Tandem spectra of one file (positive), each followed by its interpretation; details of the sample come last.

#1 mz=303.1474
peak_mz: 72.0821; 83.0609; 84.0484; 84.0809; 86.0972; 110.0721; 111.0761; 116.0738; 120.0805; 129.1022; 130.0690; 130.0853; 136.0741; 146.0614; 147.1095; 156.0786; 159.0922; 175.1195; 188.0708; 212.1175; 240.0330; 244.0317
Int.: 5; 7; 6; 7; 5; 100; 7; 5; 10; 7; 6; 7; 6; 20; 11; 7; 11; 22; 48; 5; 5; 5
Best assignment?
Ranked ion formulas (unconfirmed): C13H24N2O4P+ 0.13. By mass alone: 159.0922 C10H11N2+, 84.0809 C5H10N+, 83.0609 C4H7N2+. RT = 1.8 min

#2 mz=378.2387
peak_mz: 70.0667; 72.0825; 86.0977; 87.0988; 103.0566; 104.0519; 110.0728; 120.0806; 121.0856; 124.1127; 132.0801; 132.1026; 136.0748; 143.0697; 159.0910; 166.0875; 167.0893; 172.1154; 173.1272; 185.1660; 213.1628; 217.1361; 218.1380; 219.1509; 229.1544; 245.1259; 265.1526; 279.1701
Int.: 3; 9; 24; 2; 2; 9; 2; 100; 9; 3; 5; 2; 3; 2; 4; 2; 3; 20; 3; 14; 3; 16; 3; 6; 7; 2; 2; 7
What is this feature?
[M+H]+ of C20H31N3O4; a weak lead is Val-Ile-Phe, CCC(C)C(NC(=O)C(N)C(C)C)C(=O)NC(Cc1ccccc1)C(=O)O or something close to it. Class: Polypeptides. This scan alone may not settle the call. Estimated probability 0.52. RT = 3.8 min.
Chance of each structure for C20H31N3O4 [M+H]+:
  17% Val-Leu-Phe, CC(C)CC(NC(=O)C(N)C(C)C)C(=O)NC(Cc1ccccc1)C(=O)O
  7% Val-Ile-Phe, CCC(C)C(NC(=O)C(N)C(C)C)C(=O)NC(Cc1ccccc1)C(=O)O
  76% none of these
Annotated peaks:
  132.0801 C9H10N+
  159.0910 C10H11N2+
  229.1544 C11H21N2O3+
  279.1701 C15H23N2O3+ loss of C5H9NO

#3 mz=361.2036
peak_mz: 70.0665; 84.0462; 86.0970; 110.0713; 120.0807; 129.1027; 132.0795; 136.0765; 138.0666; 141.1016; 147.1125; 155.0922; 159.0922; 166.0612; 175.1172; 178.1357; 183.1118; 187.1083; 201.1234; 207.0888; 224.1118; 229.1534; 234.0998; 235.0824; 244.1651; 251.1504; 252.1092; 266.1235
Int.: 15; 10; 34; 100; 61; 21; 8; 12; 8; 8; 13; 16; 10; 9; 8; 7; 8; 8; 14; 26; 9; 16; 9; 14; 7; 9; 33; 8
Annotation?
By mass alone: 159.0922 C10H11N2+, 147.1125 C6H15N2O2+, 138.0666 C6H8N3O+, 110.0713 C5H8N3+, 86.0970 C5H12N+. Possible markers: 110.0713 (histidine immonium), 86.0970 (leucine or isoleucine immonium). RT = 3.5 min

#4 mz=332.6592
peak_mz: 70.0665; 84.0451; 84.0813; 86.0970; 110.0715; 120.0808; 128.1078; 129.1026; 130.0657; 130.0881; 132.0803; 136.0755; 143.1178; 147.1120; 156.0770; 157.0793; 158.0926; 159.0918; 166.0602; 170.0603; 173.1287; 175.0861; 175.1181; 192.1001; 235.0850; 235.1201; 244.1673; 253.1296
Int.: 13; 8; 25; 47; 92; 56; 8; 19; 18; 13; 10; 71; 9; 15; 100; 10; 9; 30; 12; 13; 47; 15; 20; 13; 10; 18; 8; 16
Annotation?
By mass alone: 132.0803 C9H10N+, 130.0657 C9H8N+, 110.0715 C5H8N3+, 86.0970 C5H12N+, 84.0813 C5H10N+. Possible markers: 130.0657 (indole methylene), 110.0715 (histidine immonium), 86.0970 (leucine or isoleucine immonium). RT = 3.1 min

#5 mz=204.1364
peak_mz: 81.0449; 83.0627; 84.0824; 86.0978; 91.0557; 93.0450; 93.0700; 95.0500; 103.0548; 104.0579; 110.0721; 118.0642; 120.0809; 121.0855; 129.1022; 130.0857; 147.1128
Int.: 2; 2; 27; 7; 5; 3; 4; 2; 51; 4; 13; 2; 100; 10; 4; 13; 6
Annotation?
Not annotated. RT = 3.0 min

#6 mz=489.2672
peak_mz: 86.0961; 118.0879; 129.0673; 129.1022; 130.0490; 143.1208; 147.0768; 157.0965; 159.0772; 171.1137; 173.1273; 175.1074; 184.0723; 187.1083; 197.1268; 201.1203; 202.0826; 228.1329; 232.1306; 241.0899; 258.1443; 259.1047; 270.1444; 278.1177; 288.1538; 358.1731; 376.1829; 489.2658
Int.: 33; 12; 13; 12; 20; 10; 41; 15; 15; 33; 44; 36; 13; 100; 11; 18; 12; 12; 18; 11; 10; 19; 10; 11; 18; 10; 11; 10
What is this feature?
By mass alone: 147.0768 C5H11N2O3+, 86.0961 C5H12N+. RT = 1.6 min

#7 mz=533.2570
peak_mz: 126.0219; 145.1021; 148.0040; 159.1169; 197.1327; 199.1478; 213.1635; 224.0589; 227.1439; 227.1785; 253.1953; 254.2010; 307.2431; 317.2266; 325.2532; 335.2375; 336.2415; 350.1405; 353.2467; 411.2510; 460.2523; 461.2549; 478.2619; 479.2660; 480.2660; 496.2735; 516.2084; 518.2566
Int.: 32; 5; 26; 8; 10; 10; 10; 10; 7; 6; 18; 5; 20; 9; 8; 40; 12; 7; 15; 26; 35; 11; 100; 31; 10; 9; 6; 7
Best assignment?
By mass alone: 159.1169 C12H15+. RT = 4.0 min

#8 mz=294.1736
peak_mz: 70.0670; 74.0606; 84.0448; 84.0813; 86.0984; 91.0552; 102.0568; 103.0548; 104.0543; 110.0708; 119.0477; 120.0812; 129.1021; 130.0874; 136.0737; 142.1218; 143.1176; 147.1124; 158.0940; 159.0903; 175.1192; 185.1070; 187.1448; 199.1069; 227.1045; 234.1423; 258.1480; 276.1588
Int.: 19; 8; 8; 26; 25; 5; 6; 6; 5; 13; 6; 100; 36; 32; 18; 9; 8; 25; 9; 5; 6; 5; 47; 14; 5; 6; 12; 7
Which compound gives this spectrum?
By mass alone: 110.0708 C5H8N3+, 103.0548 C8H7+, 84.0813 C5H10N+, 84.0448 C4H6NO+, 74.0606 C3H8NO+. Possible markers: 84.0813 (lysine or pipecolate immonium). RT = 2.5 min

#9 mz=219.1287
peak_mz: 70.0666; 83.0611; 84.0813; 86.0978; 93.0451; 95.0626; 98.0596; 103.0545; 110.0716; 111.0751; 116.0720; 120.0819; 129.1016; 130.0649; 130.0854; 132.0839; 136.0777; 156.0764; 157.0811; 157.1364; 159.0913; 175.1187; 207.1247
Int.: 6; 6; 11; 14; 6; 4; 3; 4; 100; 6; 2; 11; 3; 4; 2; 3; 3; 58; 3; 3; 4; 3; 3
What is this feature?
By mass alone: 84.0813 C5H10N+. RT = 2.6 min

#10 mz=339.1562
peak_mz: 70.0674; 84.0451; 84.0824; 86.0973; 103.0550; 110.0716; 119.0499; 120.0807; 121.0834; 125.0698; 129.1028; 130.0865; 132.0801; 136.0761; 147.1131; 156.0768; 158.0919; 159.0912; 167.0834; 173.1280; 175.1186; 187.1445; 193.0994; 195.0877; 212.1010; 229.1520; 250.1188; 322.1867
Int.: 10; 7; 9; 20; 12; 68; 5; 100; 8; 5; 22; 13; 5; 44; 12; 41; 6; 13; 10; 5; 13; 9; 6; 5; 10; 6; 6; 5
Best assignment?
Mass differences fit C8H13NO5 to 136.0761. By mass alone: 159.0912 C10H11N2+, 158.0919 C6H12N3O2+, 156.0768 C6H10N3O2+, 147.1131 C6H15N2O2+, 136.0761 C8H10NO+, 130.0865 C6H12NO2+, 110.0716 C5H8N3+. Possible markers: 136.0761 (tyrosine immonium), 110.0716 (histidine immonium). RT = 3.0 min

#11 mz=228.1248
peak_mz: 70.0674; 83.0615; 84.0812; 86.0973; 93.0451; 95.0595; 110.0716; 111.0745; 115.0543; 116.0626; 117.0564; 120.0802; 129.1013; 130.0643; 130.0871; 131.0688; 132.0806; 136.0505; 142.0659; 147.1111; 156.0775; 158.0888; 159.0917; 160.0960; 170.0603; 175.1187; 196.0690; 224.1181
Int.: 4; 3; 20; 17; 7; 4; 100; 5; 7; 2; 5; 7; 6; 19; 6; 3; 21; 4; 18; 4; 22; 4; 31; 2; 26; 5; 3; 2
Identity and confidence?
Ranked ion formulas (unconfirmed): C12H14N5+ 0.68. Top candidate: [M+H]+ of C12H13N5. If C12H14N5+: assigned ions: 159.0917 C10H11N2+, 142.0659 C10H8N+, 132.0806 C9H10N+, 130.0643 C9H8N+, 115.0543 C9H7+, 110.0716 C5H8N3+, 95.0595 C5H7N2+, 93.0451 C5H5N2+, 84.0812 C5H10N+. RT = 3.0 min

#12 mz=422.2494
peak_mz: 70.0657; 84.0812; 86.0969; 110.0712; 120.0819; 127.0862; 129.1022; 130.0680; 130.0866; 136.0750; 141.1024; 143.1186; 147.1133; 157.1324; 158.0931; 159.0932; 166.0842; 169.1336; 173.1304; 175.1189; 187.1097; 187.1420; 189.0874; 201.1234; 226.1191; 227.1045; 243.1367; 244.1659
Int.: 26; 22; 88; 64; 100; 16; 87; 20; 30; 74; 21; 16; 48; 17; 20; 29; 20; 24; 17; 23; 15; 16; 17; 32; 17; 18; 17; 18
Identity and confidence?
By mass alone: 169.1336 C9H17N2O+, 147.1133 C6H15N2O2+, 141.1024 C7H13N2O+, 130.0866 C6H12NO2+, 110.0712 C5H8N3+, 86.0969 C5H12N+, 84.0812 C5H10N+, 70.0657 C4H8N+. Possible markers: 110.0712 (histidine immonium), 86.0969 (leucine or isoleucine immonium), 84.0812 (lysine or pipecolate immonium). RT = 3.2 min

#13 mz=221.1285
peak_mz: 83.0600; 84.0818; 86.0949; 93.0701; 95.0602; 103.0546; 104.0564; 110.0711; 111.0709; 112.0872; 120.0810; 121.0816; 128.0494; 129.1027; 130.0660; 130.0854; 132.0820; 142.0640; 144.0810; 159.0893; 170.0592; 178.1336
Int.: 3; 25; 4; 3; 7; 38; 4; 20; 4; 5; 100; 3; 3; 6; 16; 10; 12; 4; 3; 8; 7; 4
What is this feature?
Ion formula probably C12H17N2O2+. The call may need more than this one scan. Estimated probability 0.84. RT = 3.1 min.
Annotated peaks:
  84.0818 C5H10N+
  95.0602 C5H7N2+
  103.0546 C8H7+
  130.0660 C9H8N+ loss of C3H9NO2
  130.0854 C6H12NO2+ loss of C6H5N

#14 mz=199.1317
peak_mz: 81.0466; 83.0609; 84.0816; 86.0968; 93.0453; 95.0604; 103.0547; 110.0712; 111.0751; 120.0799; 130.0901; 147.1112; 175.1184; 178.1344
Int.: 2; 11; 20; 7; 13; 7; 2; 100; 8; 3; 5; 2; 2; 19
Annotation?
By mass alone: 110.0712 C5H8N3+. Possible markers: 110.0712 (histidine immonium). RT = 2.9 min

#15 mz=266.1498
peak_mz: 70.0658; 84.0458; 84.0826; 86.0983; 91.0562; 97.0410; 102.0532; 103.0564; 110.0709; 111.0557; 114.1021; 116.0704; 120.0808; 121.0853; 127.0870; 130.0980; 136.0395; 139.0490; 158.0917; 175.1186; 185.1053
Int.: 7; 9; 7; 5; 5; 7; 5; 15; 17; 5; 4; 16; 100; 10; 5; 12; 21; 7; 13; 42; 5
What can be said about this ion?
Ion formula probably C13H20N3O3+. Class: Carboxylic acids and derivatives. Estimated probability 0.56. RT = 1.8 min.
Annotated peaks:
  70.0658 C4H8N+
  110.0709 C5H8N3+
  111.0557 C5H7N2O+
  114.1021 C5H12N3+
  116.0704 C5H10NO2+
  127.0870 C6H11N2O+
  130.0980 C5H12N3O+
  136.0395 C7H6NO2+
  158.0917 C6H12N3O2+

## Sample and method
Organism: Mus musculus
MS platform: impact
Preparation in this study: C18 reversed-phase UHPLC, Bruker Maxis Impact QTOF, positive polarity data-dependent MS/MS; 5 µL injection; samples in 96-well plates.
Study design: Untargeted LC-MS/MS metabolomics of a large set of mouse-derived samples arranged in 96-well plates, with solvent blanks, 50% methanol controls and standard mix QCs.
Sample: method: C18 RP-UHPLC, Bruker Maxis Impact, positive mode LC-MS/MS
Tags: GNPS, Metabolomics, mus musculus
Repository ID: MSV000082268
